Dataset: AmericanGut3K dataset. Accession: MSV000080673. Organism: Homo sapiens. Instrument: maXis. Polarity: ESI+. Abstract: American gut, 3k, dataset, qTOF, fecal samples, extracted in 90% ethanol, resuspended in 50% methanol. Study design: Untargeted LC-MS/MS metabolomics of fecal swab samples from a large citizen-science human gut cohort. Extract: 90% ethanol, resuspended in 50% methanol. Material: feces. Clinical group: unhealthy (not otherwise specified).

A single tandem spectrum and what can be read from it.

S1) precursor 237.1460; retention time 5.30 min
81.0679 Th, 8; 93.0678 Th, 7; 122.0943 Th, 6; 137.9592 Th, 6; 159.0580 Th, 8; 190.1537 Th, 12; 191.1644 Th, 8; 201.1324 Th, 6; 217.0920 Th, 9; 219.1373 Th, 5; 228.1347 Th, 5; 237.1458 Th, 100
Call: Composition C12H22NaO3+; not identified further. This ion alone may not settle the call.
